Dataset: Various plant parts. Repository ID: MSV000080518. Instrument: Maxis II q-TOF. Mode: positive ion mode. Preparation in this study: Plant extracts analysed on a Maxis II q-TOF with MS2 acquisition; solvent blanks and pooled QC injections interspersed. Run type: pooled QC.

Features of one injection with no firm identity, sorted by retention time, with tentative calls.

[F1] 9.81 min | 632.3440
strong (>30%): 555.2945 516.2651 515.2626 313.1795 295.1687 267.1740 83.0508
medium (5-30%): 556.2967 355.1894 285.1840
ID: [M+NH4]+ of C34H46O10; a weak lead is CC=C(C)C(=O)OC1C(C)C(=O)C23CC(C)C(OC(C)=O)C2(C=C(C)C(OC(C)=O)C(OC(=O)C(C)=CC)C2C1C2(C)C)O3 or something close to it.
Peaks: 83.0508 = C5H7O+; 267.1740 = C19H23O+; 285.1840 = C19H25O2+; 295.1687 = C20H23O2+; 313.1795 = C20H25O3+; 355.1894 = C22H27O4+; 515.2626 = C29H39O8+; 555.2945 = C32H43O8+ loss of C2H7NO2

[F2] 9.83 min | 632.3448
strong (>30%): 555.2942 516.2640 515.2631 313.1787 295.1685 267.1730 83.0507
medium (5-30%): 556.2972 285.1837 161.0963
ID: [M+NH4]+ of C34H46O10; a weak lead is CC=C(C)C(=O)OC1C(C)C(=O)C23CC(C)C(OC(C)=O)C2(C=C(C)C(OC(C)=O)C(OC(=O)C(C)=CC)C2C1C2(C)C)O3 or something close to it. Likely class: Prenol lipids.
Peaks: 83.0507 = C5H7O+; 161.0963 = C11H13O+; 267.1730 = C19H23O+; 285.1837 = C19H25O2+; 295.1685 = C20H23O2+; 313.1787 = C20H25O3+; 515.2631 = C29H39O8+; 555.2942 = C32H43O8+ loss of C2H7NO2

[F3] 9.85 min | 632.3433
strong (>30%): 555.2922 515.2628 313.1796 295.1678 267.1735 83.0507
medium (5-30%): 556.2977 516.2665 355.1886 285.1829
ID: [M+NH4]+ of C34H46O10; a weak lead is CC=C(C)C(=O)OC1C(C)C(=O)C23CC(C)C(OC(C)=O)C2(C=C(C)C(OC(C)=O)C(OC(=O)C(C)=CC)C2C1C2(C)C)O3 or something close to it. Likely class: Prenol lipids.
Peaks: 83.0507 = C5H7O+; 267.1735 = C19H23O+; 285.1829 = C19H25O2+; 295.1678 = C20H23O2+; 313.1796 = C20H25O3+; 355.1886 = C22H27O4+; 515.2628 = C29H39O8+; 555.2922 = C32H43O8+ loss of C2H7NO2

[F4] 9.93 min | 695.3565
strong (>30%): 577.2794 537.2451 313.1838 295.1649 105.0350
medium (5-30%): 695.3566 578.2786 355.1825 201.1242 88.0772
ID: Best ion formula, uncertain: C38H51N2O10+. This ion alone may not settle the call.
Peaks: 88.0772 = C4H10NO+; 105.0350 = C7H5O+; 201.1242 = C9H17N2O3+; 295.1649 = C15H23N2O4+; 313.1838 = C13H29O8+; 578.2786 = C33H40NO8+; 695.3566 = C38H51N2O10+ precursor

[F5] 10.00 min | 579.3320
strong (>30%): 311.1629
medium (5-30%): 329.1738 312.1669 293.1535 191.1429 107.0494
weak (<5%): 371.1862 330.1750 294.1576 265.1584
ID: Best ion formula, uncertain: C35H47O7+.
Peaks: 107.0494 = C7H7O+; 191.1429 = C13H19O+; 293.1535 = C20H21O2+; 311.1629 = C20H23O3+; 329.1738 = C20H25O4+

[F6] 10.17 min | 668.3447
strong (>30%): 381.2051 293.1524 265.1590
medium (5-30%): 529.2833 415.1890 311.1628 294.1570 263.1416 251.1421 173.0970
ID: Ion C37H50NO10+, likely [M+NH4]+ of C37H46O10; structure open.
Peaks: 173.0970 = C12H13O+; 251.1421 = C18H19O+; 263.1416 = C19H19O+; 265.1590 = C19H21O+; 293.1524 = C20H21O2+; 311.1628 = C20H23O3+; 381.2051 = C24H29O4+; 415.1890 = C27H27O4+; 529.2833 = C30H41O8+

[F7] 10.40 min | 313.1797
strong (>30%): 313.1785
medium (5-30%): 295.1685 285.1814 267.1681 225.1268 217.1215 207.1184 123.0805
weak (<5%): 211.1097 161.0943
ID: Ion formula C20H25O3+; adduct and structure open. This scan alone may not settle the call.
Peaks: 123.0805 = C8H11O+; 161.0943 = C11H13O+; 207.1184 = C16H15+; 211.1097 = C15H15O+; 217.1215 = C14H17O2+ loss of C6H8O; 225.1268 = C16H17O+ loss of C4H8O2; 285.1814 = C19H25O2+ loss of CO; 295.1685 = C20H23O2+ loss of H2O; 313.1785 = C20H25O3+ precursor

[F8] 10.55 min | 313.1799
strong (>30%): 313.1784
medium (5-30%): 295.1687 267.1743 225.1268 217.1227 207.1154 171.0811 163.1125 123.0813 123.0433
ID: Ion formula C20H25O3+; adduct and structure open. This scan alone may not settle the call.
Peaks: 123.0433 = C7H7O2+; 123.0813 = C8H11O+; 163.1125 = C11H15O+; 171.0811 = C12H11O+; 207.1154 = C16H15+; 217.1227 = C14H17O2+ loss of C6H8O; 225.1268 = C16H17O+ loss of C4H8O2; 267.1743 = C19H23O+ loss of CH2O2; 295.1687 = C20H23O2+ loss of H2O; 313.1784 = C20H25O3+ precursor

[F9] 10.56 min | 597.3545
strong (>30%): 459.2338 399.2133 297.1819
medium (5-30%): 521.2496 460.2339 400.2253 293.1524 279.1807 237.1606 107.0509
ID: Best ion formula, uncertain: C35H50NO7+. The selected precursor is its M+1 isotope peak.

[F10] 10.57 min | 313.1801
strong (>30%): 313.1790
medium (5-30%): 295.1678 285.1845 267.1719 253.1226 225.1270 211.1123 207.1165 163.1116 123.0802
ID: Ion formula C20H25O3+; adduct and structure open. This scan alone may not settle the call.
Peaks: 123.0802 = C8H11O+; 163.1116 = C11H15O+; 207.1165 = C16H15+; 211.1123 = C15H15O+; 225.1270 = C16H17O+ loss of C4H8O2; 253.1226 = C17H17O2+ loss of C3H8O; 267.1719 = C19H23O+ loss of CH2O2; 285.1845 = C19H25O2+ loss of CO; 295.1678 = C20H23O2+ loss of H2O; 313.1790 = C20H25O3+ precursor

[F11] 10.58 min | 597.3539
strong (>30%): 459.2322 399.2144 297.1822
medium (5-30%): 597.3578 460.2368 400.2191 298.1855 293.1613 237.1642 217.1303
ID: Formula: undetermined. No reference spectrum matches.

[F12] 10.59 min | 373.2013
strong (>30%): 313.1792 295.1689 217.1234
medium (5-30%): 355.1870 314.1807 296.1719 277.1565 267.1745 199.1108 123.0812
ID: Ion C22H29O5+, likely [M+H]+ of C22H28O5; structure open.
Peaks: 123.0812 = C8H11O+; 199.1108 = C14H15O+; 217.1234 = C14H17O2+; 267.1745 = C19H23O+; 277.1565 = C20H21O+ loss of C2H8O4; 295.1689 = C20H23O2+ loss of C2H6O3; 313.1792 = C20H25O3+ loss of C2H4O2; 355.1870 = C22H27O4+ loss of H2O

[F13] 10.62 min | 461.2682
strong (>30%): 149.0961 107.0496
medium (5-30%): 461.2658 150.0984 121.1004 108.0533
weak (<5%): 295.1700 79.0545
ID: Best ion formula, uncertain: C30H37O4+. This ion alone may not settle the call.
Peaks: 107.0496 = C7H7O+; 121.1004 = C9H13+; 149.0961 = C10H13O+; 295.1700 = C20H23O2+; 461.2658 = C30H37O4+ precursor

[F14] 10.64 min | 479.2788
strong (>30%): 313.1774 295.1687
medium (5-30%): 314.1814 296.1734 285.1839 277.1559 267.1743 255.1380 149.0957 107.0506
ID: Ion C30H39O5+, likely [M+H]+ of C30H38O5; structure open. Likely class: Prenol lipids. This scan alone may not settle the call.
Peaks: 107.0506 = C7H7O+; 149.0957 = C10H13O+; 255.1380 = C17H19O2+; 267.1743 = C19H23O+; 277.1559 = C20H21O+; 285.1839 = C19H25O2+; 295.1687 = C20H23O2+; 313.1774 = C20H25O3+

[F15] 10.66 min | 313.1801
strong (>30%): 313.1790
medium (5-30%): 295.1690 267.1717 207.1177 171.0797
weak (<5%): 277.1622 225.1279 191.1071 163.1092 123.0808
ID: Best ion formula, uncertain: C20H25O3+. This scan alone may not settle the call.
Peaks: 123.0808 = C8H11O+; 171.0797 = C12H11O+; 191.1071 = C12H15O2+; 207.1177 = C16H15+; 225.1279 = C16H17O+ loss of C4H8O2; 267.1717 = C19H23O+ loss of CH2O2; 295.1690 = C20H23O2+ loss of H2O; 313.1790 = C20H25O3+ precursor

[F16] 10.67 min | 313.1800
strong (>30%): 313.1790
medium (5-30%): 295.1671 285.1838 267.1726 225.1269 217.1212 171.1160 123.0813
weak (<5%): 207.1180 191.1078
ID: Best ion formula, uncertain: C20H25O3+. This scan alone may not settle the call.
Peaks: 123.0813 = C8H11O+; 171.1160 = C13H15+; 191.1078 = C12H15O2+; 207.1180 = C16H15+; 217.1212 = C14H17O2+ loss of C6H8O; 225.1269 = C16H17O+ loss of C4H8O2; 267.1726 = C19H23O+ loss of CH2O2; 285.1838 = C19H25O2+ loss of CO; 295.1671 = C20H23O2+ loss of H2O; 313.1790 = C20H25O3+ precursor

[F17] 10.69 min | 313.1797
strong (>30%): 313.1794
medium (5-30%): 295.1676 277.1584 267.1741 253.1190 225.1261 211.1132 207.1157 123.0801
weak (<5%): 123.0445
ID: Best ion formula, uncertain: C20H25O3+. This scan alone may not settle the call.
Peaks: 123.0445 = C7H7O2+; 123.0801 = C8H11O+; 207.1157 = C16H15+; 211.1132 = C15H15O+; 225.1261 = C16H17O+ loss of C4H8O2; 253.1190 = C17H17O2+ loss of C3H8O; 267.1741 = C19H23O+ loss of CH2O2; 277.1584 = C20H21O+ loss of 2 H2O; 295.1676 = C20H23O2+ loss of H2O; 313.1794 = C20H25O3+ precursor

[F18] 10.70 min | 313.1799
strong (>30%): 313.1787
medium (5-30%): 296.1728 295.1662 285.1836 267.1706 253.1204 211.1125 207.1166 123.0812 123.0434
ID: Best ion formula, uncertain: C20H25O3+. This scan alone may not settle the call.
Peaks: 123.0434 = C7H7O2+; 123.0812 = C8H11O+; 207.1166 = C16H15+; 211.1125 = C15H15O+; 253.1204 = C17H17O2+ loss of C3H8O; 267.1706 = C19H23O+ loss of CH2O2; 285.1836 = C19H25O2+ loss of CO; 295.1662 = C20H23O2+ loss of H2O; 313.1787 = C20H25O3+ precursor

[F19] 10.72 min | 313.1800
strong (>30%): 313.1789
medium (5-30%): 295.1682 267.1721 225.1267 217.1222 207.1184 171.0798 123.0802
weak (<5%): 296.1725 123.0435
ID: Best ion formula, uncertain: C20H25O3+. This scan alone may not settle the call.
Peaks: 123.0435 = C7H7O2+; 123.0802 = C8H11O+; 171.0798 = C12H11O+; 207.1184 = C16H15+; 217.1222 = C14H17O2+ loss of C6H8O; 225.1267 = C16H17O+ loss of C4H8O2; 267.1721 = C19H23O+ loss of CH2O2; 295.1682 = C20H23O2+ loss of H2O; 313.1789 = C20H25O3+ precursor

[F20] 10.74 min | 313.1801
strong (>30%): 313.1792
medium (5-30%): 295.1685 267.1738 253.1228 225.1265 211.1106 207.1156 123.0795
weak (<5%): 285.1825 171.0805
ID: Best ion formula, uncertain: C20H25O3+. This scan alone may not settle the call.
Peaks: 123.0795 = C8H11O+; 171.0805 = C12H11O+; 207.1156 = C16H15+; 211.1106 = C15H15O+; 225.1265 = C16H17O+ loss of C4H8O2; 253.1228 = C17H17O2+ loss of C3H8O; 267.1738 = C19H23O+ loss of CH2O2; 285.1825 = C19H25O2+ loss of CO; 295.1685 = C20H23O2+ loss of H2O; 313.1792 = C20H25O3+ precursor

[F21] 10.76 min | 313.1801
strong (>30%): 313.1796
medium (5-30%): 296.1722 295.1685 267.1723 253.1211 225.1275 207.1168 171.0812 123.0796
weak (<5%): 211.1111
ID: Best ion formula, uncertain: C20H25O3+. This scan alone may not settle the call.
Peaks: 123.0796 = C8H11O+; 171.0812 = C12H11O+; 207.1168 = C16H15+; 211.1111 = C15H15O+; 225.1275 = C16H17O+ loss of C4H8O2; 253.1211 = C17H17O2+ loss of C3H8O; 267.1723 = C19H23O+ loss of CH2O2; 295.1685 = C20H23O2+ loss of H2O; 313.1796 = C20H25O3+ precursor

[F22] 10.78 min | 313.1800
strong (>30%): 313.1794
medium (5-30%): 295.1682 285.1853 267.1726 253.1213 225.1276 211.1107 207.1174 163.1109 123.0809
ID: Best ion formula, uncertain: C20H25O3+. This scan alone may not settle the call.
Peaks: 123.0809 = C8H11O+; 163.1109 = C11H15O+; 207.1174 = C16H15+; 211.1107 = C15H15O+; 225.1276 = C16H17O+ loss of C4H8O2; 253.1213 = C17H17O2+ loss of C3H8O; 267.1726 = C19H23O+ loss of CH2O2; 285.1853 = C19H25O2+ loss of CO; 295.1682 = C20H23O2+ loss of H2O; 313.1794 = C20H25O3+ precursor

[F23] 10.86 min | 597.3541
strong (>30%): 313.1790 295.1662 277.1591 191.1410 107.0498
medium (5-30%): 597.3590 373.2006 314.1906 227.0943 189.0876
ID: Formula: undetermined. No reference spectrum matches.

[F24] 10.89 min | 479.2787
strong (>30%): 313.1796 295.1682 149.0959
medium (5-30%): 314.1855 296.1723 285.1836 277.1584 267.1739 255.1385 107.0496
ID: Ion C30H39O5+, likely [M+H]+ of C30H38O5; structure open. This scan alone may not settle the call.
Peaks: 107.0496 = C7H7O+; 149.0959 = C10H13O+; 255.1385 = C17H19O2+; 267.1739 = C19H23O+; 277.1584 = C20H21O+; 285.1836 = C19H25O2+; 295.1682 = C20H23O2+; 313.1796 = C20H25O3+

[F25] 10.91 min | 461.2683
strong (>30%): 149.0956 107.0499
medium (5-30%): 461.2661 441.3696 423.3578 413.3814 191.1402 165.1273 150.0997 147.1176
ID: Best ion formula, uncertain: C30H37O4+. This ion alone may not settle the call.
Peaks: 107.0499 = C7H7O+; 147.1176 = C11H15+; 149.0956 = C10H13O+; 165.1273 = C11H17O+; 461.2661 = C30H37O4+ precursor

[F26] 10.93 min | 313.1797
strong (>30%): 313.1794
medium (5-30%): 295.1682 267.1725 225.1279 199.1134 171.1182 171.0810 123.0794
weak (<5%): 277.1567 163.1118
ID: Ion formula C20H25O3+; adduct and structure open. This scan alone may not settle the call.
Peaks: 123.0794 = C8H11O+; 163.1118 = C11H15O+; 171.0810 = C12H11O+; 171.1182 = C13H15+; 199.1134 = C14H15O+; 225.1279 = C16H17O+ loss of C4H8O2; 267.1725 = C19H23O+ loss of CH2O2; 277.1567 = C20H21O+ loss of 2 H2O; 295.1682 = C20H23O2+ loss of H2O; 313.1794 = C20H25O3+ precursor

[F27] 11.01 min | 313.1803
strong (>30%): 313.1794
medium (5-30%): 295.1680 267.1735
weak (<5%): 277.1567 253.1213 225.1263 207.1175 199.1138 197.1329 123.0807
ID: Best ion formula, uncertain: C20H25O3+. This scan alone may not settle the call.
Peaks: 123.0807 = C8H11O+; 197.1329 = C15H17+; 207.1175 = C16H15+; 225.1263 = C16H17O+ loss of C4H8O2; 253.1213 = C17H17O2+ loss of C3H8O; 267.1735 = C19H23O+ loss of CH2O2; 277.1567 = C20H21O+ loss of 2 H2O; 295.1680 = C20H23O2+ loss of H2O; 313.1794 = C20H25O3+ precursor

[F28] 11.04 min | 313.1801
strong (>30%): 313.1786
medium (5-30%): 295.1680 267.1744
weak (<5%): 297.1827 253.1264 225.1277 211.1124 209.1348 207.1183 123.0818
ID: Best ion formula, uncertain: C20H25O3+. This scan alone may not settle the call.
Peaks: 123.0818 = C8H11O+; 207.1183 = C16H15+; 211.1124 = C15H15O+; 225.1277 = C16H17O+ loss of C4H8O2; 267.1744 = C19H23O+ loss of CH2O2; 295.1680 = C20H23O2+ loss of H2O; 313.1786 = C20H25O3+ precursor

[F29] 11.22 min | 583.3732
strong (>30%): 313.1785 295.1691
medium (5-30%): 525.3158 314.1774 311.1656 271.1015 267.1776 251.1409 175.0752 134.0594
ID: Formula: undetermined. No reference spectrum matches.

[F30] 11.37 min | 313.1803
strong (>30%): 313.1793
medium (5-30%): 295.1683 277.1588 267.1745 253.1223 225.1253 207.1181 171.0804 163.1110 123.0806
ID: Ion formula C20H25O3+; adduct and structure open. This scan alone may not settle the call.
Peaks: 123.0806 = C8H11O+; 163.1110 = C11H15O+; 171.0804 = C12H11O+; 207.1181 = C16H15+; 225.1253 = C16H17O+ loss of C4H8O2; 253.1223 = C17H17O2+ loss of C3H8O; 267.1745 = C19H23O+ loss of CH2O2; 277.1588 = C20H21O+ loss of 2 H2O; 295.1683 = C20H23O2+ loss of H2O; 313.1793 = C20H25O3+ precursor

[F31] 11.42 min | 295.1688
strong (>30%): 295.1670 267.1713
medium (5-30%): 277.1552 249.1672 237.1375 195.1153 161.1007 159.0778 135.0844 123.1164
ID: Best ion formula, uncertain: C20H23O2+.

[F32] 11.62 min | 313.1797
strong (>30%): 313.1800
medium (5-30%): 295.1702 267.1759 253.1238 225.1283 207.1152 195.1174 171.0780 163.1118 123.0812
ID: Ion formula C20H25O3+; adduct and structure open. This scan alone may not settle the call.
Peaks: 123.0812 = C8H11O+; 163.1118 = C11H15O+; 195.1174 = C15H15+; 207.1152 = C16H15+; 225.1283 = C16H17O+ loss of C4H8O2; 253.1238 = C17H17O2+ loss of C3H8O; 267.1759 = C19H23O+ loss of CH2O2; 295.1702 = C20H23O2+ loss of H2O; 313.1800 = C20H25O3+ precursor

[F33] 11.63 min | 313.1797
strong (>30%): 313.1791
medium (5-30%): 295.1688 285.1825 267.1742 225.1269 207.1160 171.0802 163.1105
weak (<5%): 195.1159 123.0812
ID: Best ion formula, uncertain: C20H25O3+.
Peaks: 123.0812 = C8H11O+; 163.1105 = C11H15O+; 171.0802 = C12H11O+; 195.1159 = C15H15+; 207.1160 = C16H15+; 225.1269 = C16H17O+ loss of C4H8O2; 267.1742 = C19H23O+ loss of CH2O2; 285.1825 = C19H25O2+ loss of CO; 295.1688 = C20H23O2+ loss of H2O; 313.1791 = C20H25O3+ precursor

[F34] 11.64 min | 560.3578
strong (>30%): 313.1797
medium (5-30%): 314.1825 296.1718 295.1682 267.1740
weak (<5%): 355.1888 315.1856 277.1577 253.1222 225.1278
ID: Best ion formula, uncertain: C32H50NO7+.
Peaks: 225.1278 = C16H17O+; 267.1740 = C19H23O+; 295.1682 = C20H23O2+; 313.1797 = C20H25O3+
